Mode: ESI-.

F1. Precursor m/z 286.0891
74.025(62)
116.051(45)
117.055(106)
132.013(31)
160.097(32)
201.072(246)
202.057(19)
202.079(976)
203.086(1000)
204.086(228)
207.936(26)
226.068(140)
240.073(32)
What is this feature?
Neutral losses: C2H4O2 to 226.068. Small ions: 74.025 C2H4NO2-. No confident formula. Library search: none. Elutes at 2.6 min. Collision energy 40.

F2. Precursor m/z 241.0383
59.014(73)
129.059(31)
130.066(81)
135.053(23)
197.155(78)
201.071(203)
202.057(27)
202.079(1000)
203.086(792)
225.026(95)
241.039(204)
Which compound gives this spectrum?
Small ions: 130.066 C9H8N-, 59.014 C2H3O2-. No confident formula. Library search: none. The spectrum may be mixed. Elutes at 2.6 min. Collision energy 40.

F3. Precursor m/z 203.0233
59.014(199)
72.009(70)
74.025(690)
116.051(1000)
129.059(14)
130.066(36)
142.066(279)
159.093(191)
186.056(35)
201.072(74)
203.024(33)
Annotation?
Small ions: 74.025 C2H4NO2-, 72.009 C2H2NO2-, 59.014 C2H3O2-. Possible markers: 74.025 (glycinate). No confident formula. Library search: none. The spectrum may be mixed. Elutes at 2.6 min. Collision energy 40.

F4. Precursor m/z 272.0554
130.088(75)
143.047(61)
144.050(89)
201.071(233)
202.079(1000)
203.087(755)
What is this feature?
Small ions: 143.047 C5H7N2O3-, 130.088 C6H12NO2-. No confident formula. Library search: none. Elutes at 2.6 min. Collision energy 40.

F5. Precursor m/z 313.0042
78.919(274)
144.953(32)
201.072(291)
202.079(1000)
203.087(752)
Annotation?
Candidate ion formulas, none certain: C17H11BrF-, score 0.19. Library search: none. Elutes at 2.6 min. Collision energy 40.

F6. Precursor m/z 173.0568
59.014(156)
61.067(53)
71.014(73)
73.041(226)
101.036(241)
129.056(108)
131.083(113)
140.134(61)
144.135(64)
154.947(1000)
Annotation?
Ion formula probably C6H9N2O4-. Some main peaks are unassigned, so the spectrum may be mixed. Elutes at 2.6 min. Collision energy 40.

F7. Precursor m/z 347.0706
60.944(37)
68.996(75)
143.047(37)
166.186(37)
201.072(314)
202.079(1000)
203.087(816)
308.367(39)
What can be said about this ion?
Ion formula C10H14F3N2O8-; adduct and structure open. Another ion of the same compound would help confirm this. Elutes at 2.6 min. Collision energy 40.

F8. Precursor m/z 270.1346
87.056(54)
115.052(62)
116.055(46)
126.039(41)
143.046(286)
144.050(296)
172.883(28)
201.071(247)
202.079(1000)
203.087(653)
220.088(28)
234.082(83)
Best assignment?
Small ions: 87.056 C3H7N2O-. No confident formula. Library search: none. The spectrum may be mixed. Elutes at 2.6 min. Collision energy 40.

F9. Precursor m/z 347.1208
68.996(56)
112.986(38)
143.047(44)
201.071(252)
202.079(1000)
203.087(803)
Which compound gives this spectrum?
Candidate ion formulas, none certain: C23H20ClO-, score 0.22. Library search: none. The spectrum may be mixed. Elutes at 2.6 min. Collision energy 40.

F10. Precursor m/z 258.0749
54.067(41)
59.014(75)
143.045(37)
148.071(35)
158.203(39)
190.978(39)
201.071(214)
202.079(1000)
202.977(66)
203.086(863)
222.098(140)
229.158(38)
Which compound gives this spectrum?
Ion formula C8H17ClNO6-; adduct and structure open. Another ion of the same compound would help confirm this. Some main peaks are unassigned, so the spectrum may be mixed. Elutes at 2.7 min. Collision energy 40.

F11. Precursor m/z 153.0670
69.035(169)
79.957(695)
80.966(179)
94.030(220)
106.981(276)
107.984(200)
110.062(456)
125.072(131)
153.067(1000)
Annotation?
Ion C7H9N2O2-, likely [M-H]- of C7H10N2O2; structure open. Elutes at 2.7 min. Collision energy 40.

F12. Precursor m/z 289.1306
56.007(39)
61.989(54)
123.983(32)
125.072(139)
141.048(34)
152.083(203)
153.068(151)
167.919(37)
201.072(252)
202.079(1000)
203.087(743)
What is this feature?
Small ions: 152.083 C7H10N3O-, 125.072 C6H9N2O-. No confident formula. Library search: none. Elutes at 2.7 min. Collision energy 40.

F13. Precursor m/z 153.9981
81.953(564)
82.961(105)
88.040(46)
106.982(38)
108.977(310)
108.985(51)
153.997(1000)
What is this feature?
Likely inorganic or metal-containing ion. Estimated probability 0.80. Elutes at 2.7 min. Collision energy 40.

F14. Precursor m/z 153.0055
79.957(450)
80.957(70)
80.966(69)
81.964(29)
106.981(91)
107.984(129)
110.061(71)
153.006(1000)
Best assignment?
Ion C3H6NO4S-, likely [M-H]- of C3H7NO4S; structure open. The selected precursor is its M+1 isotope peak. Estimated probability 0.92. Elutes at 2.7 min. Collision energy 40.

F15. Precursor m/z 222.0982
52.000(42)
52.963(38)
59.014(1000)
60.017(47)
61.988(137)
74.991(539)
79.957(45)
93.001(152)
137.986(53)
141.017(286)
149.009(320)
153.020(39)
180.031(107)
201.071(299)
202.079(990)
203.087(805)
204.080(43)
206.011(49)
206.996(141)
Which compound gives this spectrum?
Ion formula C8H16NO6-; adduct and structure open. This scan alone may not settle the call. Some main peaks are unassigned, so the spectrum may be mixed. Elutes at 2.7 min. Collision energy 40.

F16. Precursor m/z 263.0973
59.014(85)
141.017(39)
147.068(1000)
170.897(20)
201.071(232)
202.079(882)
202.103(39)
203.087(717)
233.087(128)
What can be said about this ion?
Neutral losses: CH2O to 233.087. Small ions: 147.068 C7H7N4-, 59.014 C2H3O2-. No confident formula. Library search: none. Elutes at 2.7 min. Collision energy 40.

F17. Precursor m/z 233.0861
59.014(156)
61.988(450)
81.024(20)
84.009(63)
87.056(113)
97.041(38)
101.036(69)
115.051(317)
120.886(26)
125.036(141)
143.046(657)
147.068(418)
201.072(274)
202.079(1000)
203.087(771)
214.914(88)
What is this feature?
Small ions: 147.068 C7H7N4-, 59.014 C2H3O2-. No confident formula. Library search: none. The spectrum may be mixed. Elutes at 2.7 min. Collision energy 40.

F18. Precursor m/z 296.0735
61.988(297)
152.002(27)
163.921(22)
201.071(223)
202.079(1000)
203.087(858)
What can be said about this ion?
Candidate ion formulas, none certain: C17H11FNO3-, score 0.33. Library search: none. Elutes at 2.7 min. Collision energy 40.

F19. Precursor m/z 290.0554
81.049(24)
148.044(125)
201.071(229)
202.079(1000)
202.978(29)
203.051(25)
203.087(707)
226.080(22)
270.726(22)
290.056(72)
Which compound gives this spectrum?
Candidate ion formulas, none certain: C16H11ClF2N-, score 0.55. Top candidate: [M-H]- of C16H12ClF2N. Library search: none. Elutes at 2.7 min. Collision energy 40.

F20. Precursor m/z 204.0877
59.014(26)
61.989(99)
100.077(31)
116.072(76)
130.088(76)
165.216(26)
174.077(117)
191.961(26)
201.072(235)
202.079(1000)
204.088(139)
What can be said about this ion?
Ion formula probably C8H14NO5-. Some main peaks are unassigned, so the spectrum may be mixed. Elutes at 2.8 min. Collision energy 40.

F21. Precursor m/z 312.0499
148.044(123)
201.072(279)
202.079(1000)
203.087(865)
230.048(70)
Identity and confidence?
Candidate ion formulas, none certain: C17H11FNO2S-, score 0.37. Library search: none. Elutes at 2.8 min. Collision energy 40.

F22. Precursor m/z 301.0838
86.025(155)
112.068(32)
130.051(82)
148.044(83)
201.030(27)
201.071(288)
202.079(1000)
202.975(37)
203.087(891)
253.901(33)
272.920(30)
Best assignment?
Small ions: 130.051 C5H8NO3-, 86.025 C3H4NO2-. No confident formula. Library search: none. Elutes at 2.8 min. Collision energy 40.

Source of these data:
Instrument: Thermo Orbitrap Exploris 120
Preparation in this study: Cells extracted with cold 80% methanol, sonicated, dried and reconstituted. HILIC (Z-HILIC) LC with Orbitrap Exploris 120, negative ESI, full scan m/z 70-1050 at 120000 resolution, data-dependent MS2.
Run type: pooled QC
Sample metadata: material: Tumor cells; chromatography: HILIC; Atlantis Premier BEH Z-HILIC Column (2.1 × 100 mm, 1.7 μm)
Dataset: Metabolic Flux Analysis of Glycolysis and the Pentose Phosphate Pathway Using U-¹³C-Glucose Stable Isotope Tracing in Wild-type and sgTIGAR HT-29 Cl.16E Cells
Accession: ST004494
